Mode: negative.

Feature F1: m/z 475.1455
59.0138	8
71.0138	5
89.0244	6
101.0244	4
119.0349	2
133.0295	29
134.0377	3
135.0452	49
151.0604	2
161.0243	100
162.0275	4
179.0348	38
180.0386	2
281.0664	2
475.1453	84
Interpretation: [M-H]- of C20H28O13; a weak lead is O=C(C=Cc1ccc(O)c(O)c1)OCC1OC(OCC(O)C(O)C(O)CO)C(O)C(O)C1O or something close to it. Likely class: Fatty Acyls. (p = 0.52). Collision energy 27.5.
Chance of each structure for C20H28O13 [M-H]-: O=C(C=Cc1ccc(O)c(O)c1)OCC1OC(OCC(O)C(O)C(O)CO)C(O)C(O)C1O: 0.30; none of these: 0.70
Assigned peaks: 475.1453: C20H27O13- (precursor); 179.0348: C9H7O4-; 161.0243: C9H5O3-; 135.0452: C8H7O2-; 133.0295: C8H5O2-; 89.0244: C3H5O3-; 71.0138: C3H3O2-; 59.0138: C2H3O2-

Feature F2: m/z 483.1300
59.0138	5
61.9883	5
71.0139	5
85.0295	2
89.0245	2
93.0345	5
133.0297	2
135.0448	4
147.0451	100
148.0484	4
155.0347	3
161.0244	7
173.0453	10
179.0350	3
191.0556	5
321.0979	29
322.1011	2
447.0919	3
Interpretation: [M-H]- of C25H24O10; a weak lead is O=C(C=Cc1ccccc1)OC1CC(O)(C(=O)O)CC(OC(=O)C=Cc2ccc(O)c(O)c2)C1O or something close to it. (p = 0.51). Collision energy 27.5.
Chance of each structure for C25H24O10 [M-H]-: O=C(C=Cc1ccccc1)OC1CC(O)(C(=O)O)CC(OC(=O)C=Cc2ccc(O)c(O)c2)C1O: 0.33; O=C(C=Cc1ccccc1)OC1CC(O)(C(=O)O)CC(O)C1OC(=O)C=Cc1ccc(O)c(O)c1 (in silico): 0.06; O=C(C=Cc1ccc(O)c(O)c1)OC1CC(O)(C(=O)O)CC(O)C1OC(=O)C=Cc1ccccc1 (in silico): 0.03; none of these: 0.58
Assigned peaks: 321.0979: C16H17O7- (loss of C9H6O3); 191.0556: C7H11O6-; 173.0453: C7H9O5-; 161.0244: C9H5O3-; 147.0451: C9H7O2-; 93.0345: C6H5O-; 71.0139: C3H3O2-; 59.0138: C2H3O2-

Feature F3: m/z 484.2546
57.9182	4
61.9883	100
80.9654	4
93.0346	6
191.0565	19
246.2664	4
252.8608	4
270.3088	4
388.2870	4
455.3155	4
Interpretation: Ranked ion formulas (unconfirmed): C24H38NO9- 0.63. Assuming C24H38NO9-: fragment formulas: 191.0565 C7H11O6-, 93.0346 C6H5O-. Collision energy 27.5.

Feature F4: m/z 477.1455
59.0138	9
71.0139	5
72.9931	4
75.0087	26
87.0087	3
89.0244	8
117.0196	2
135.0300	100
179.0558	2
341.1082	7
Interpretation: Ion formula probably C16H29O16-. (p = 0.57). Collision energy 27.5.
Assigned peaks: 135.0300: C4H7O5-; 89.0244: C3H5O3-; 75.0087: C2H3O3-; 71.0139: C3H3O2-; 59.0138: C2H3O2-

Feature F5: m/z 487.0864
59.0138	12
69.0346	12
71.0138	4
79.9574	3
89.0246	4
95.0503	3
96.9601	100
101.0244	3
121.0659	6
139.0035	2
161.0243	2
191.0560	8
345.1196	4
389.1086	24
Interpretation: By mass alone: 121.0659 C8H9O-, 69.0346 C4H5O-, 59.0138 C2H3O2-. Collision energy 27.5.

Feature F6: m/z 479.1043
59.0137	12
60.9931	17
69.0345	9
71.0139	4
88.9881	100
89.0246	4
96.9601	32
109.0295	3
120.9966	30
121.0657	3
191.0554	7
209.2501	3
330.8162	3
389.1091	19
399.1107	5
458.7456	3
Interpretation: Ion formula probably C18H23O15-. (p = 0.61). Collision energy 27.5.
Assigned peaks: 389.1091: C16H21O11- (loss of C2H2O4); 89.0246: C3H5O3-; 88.9881: C2HO4-; 71.0139: C3H3O2-; 69.0345: C4H5O-; 60.9931: CHO3-; 59.0137: C2H3O2-

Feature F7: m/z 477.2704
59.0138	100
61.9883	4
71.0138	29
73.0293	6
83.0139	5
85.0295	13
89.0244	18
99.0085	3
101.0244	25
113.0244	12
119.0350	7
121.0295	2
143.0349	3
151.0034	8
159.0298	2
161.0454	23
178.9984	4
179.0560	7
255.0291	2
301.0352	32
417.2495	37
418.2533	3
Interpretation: Likely formula C21H38O8 ([M+CH3COO]-, ion C23H41O10-). Likely class: Prenol lipids. (p = 0.80). Collision energy 27.5.
Assigned peaks: 417.2495: C21H37O8- (loss of C2H4O2); 179.0560: C6H11O6-; 161.0454: C6H9O5-; 119.0350: C4H7O4-; 113.0244: C5H5O3-; 101.0244: C4H5O3-; 89.0244: C3H5O3-; 85.0295: C4H5O2-; 83.0139: C4H3O2-; 73.0293: C3H5O2-; 71.0138: C3H3O2-; 59.0138: C2H3O2-

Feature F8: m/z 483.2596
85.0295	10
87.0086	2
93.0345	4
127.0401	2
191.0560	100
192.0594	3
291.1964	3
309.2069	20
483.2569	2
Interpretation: Likely formula C25H40O9 ([M-H]-, ion C25H39O9-). (p = 0.90). Collision energy 27.5.
Assigned peaks: 483.2569: C25H39O9- (precursor); 309.2069: C18H29O4- (loss of C7H10O5); 191.0560: C7H11O6-; 93.0345: C6H5O-; 85.0295: C4H5O2-

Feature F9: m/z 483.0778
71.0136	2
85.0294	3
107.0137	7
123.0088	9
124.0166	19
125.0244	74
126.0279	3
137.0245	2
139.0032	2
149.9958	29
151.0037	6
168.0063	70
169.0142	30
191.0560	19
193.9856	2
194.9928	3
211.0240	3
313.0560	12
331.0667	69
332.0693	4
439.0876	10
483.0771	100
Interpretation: [M-H]- of C20H20O14; probably O=C(OCC1OC(OC(=O)c2cc(O)c(O)c(O)c2)C(O)C(O)C1O)c1cc(O)c(O)c(O)c1 or a near isomer. (p = 0.71). Collision energy 27.5.
Assigned peaks: 483.0771: C20H19O14- (precursor); 439.0876: C19H19O12- (loss of CO2); 331.0667: C13H15O10- (loss of C7H4O4); 313.0560: C13H13O9- (loss of C7H6O5); 191.0560: C7H11O6-; 169.0142: C7H5O5-; 168.0063: C7H4O5-•; 125.0244: C6H5O3-; 124.0166: C6H4O3-•

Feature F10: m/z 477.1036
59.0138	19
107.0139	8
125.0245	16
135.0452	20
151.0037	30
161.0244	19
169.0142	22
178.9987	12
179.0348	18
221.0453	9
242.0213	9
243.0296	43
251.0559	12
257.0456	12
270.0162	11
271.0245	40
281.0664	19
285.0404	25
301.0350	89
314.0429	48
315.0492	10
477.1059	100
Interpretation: By mass alone: 125.0245 C6H5O3-, 59.0138 C2H3O2-. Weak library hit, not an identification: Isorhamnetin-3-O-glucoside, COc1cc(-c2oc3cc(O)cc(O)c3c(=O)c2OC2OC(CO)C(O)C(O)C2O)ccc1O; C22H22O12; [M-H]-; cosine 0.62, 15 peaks. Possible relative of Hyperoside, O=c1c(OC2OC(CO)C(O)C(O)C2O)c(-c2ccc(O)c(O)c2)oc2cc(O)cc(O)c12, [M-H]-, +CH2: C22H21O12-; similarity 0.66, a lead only. Collision energy 27.5.

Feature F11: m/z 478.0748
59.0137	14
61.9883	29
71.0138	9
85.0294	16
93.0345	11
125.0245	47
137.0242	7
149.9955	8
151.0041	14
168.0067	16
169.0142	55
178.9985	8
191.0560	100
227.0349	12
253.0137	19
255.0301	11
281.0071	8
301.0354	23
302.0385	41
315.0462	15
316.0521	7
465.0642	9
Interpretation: By mass alone: 125.0245 C6H5O3-, 93.0345 C6H5O-, 85.0294 C4H5O2-, 71.0138 C3H3O2-, 59.0137 C2H3O2-. Collision energy 27.5.

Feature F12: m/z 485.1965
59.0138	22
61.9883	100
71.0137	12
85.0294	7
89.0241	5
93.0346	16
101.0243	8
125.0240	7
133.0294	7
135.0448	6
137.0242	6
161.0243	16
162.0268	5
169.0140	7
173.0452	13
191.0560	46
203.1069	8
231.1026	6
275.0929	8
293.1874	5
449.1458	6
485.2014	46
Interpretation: By mass alone: 101.0243 C4H5O3-, 93.0346 C6H5O-, 89.0241 C3H5O3-, 85.0294 C4H5O2-, 71.0137 C3H3O2-, 59.0138 C2H3O2-. Possible markers: 93.0346 (phenolate). Collision energy 27.5.

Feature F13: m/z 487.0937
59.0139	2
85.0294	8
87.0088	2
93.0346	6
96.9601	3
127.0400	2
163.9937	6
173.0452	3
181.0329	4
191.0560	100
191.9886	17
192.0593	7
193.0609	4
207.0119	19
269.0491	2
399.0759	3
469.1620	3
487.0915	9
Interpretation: By mass alone: 93.0346 C6H5O-, 85.0294 C4H5O2-. Collision energy 27.5.

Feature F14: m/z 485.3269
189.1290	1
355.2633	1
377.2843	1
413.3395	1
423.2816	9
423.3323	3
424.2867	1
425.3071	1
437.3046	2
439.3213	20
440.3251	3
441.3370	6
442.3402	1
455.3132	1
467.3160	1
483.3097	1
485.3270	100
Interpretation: Losses from the precursor: CO2 to 441.3370, CH2O2 to 439.3213. Collision energy 27.5.

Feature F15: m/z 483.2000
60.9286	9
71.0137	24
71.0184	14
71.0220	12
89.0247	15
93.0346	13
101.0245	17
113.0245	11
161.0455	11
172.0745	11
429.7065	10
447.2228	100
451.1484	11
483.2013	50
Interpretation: By mass alone: 113.0245 C5H5O3-, 101.0245 C4H5O3-, 93.0346 C6H5O-, 89.0247 C3H5O3-, 71.0137 C3H3O2-. Possible markers: 89.0247 (lactate). Collision energy 27.5.

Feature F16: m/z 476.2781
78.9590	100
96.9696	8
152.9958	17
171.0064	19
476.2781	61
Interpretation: [M-H]- of C23H44NO7P; probably GP-NAE 18:2, CCCCCC=CCC=CCCCCCCCC(=O)NCCOP(=O)(O)OCC(O)CO or a near isomer. Likely class: Glycerophospholipids. (p = 0.78). Collision energy 27.5.
Chance of each structure for C23H44NO7P [M-H]-: GP-NAE 18:2, CCCCCC=CCC=CCCCCCCCC(=O)NCCOP(=O)(O)OCC(O)CO: 0.78; none of these: 0.22
Assigned peaks: 476.2781: C23H43NO7P- (precursor); 171.0064: C3H8O6P-; 152.9958: C3H6O5P-; 96.9696: H2O4P-; 78.9590: O3P-

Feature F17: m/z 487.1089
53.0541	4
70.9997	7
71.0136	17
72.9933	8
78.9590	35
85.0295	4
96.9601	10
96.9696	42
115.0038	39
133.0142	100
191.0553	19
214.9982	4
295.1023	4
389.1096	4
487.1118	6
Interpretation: Ion formula probably C20H23O14-. (p = 0.51). Collision energy 27.5.
Assigned peaks: 487.1118: C20H23O14- (precursor); 389.1096: C16H21O11- (loss of C4H2O3); 133.0142: C4H5O5-; 115.0038: C4H3O4-; 72.9933: C2HO3-; 71.0136: C3H3O2-

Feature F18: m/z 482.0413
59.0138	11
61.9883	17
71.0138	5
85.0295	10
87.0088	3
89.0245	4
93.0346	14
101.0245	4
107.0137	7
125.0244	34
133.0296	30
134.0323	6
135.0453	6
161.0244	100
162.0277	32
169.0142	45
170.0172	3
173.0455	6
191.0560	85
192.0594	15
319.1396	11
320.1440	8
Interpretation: By mass alone: 125.0244 C6H5O3-, 93.0346 C6H5O-, 85.0295 C4H5O2-, 71.0138 C3H3O2-, 59.0138 C2H3O2-. Collision energy 27.5.

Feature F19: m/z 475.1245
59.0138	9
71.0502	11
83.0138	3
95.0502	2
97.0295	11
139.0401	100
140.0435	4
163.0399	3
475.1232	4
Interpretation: Likely formula C23H24O11 ([M-H]-, ion C23H23O11-). (p = 0.87). Collision energy 27.5.
Assigned peaks: 475.1232: C23H23O11- (precursor); 139.0401: C7H7O3-; 97.0295: C5H5O2-; 71.0502: C4H7O-; 59.0138: C2H3O2-

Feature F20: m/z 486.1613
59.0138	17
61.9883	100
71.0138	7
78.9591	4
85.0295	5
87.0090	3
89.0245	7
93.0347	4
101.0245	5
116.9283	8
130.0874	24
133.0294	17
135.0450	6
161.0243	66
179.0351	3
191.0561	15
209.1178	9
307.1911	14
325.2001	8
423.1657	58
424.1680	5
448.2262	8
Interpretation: Ranked ion formulas (unconfirmed): C21H28NO12- 0.89. Assuming C21H28NO12-: fragment formulas: 307.1911 C18H27O4-, 209.1178 C12H17O3-, 191.0561 C7H11O6-, 161.0243 C9H5O3-, 135.0450 C8H7O2-, 133.0294 C8H5O2-, 130.0874 C6H12NO2-, 101.0245 C4H5O3-, 89.0245 C3H5O3-, 85.0295 C4H5O2-, 71.0138 C3H3O2-, 59.0138 C2H3O2-. Collision energy 27.5.

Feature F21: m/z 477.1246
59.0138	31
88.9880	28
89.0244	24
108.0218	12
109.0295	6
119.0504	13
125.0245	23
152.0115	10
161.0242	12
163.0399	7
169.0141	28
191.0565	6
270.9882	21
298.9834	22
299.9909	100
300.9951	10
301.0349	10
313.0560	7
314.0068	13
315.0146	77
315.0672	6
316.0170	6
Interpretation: Ion formula probably C19H25O14-. Much of the strong signal is not assigned to this ion. Collision energy 27.5.

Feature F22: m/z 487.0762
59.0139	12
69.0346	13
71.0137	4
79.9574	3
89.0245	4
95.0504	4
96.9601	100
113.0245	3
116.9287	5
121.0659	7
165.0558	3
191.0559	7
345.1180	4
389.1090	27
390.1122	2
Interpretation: By mass alone: 121.0659 C8H9O-, 69.0346 C4H5O-, 59.0139 C2H3O2-. Collision energy 27.5.

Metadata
Source given for the study: Nyssa sinensis
MS platform: Q Exactive
Data set: Reference metabolome of Nyssa sinensis, several tissues, redundant spectra removed
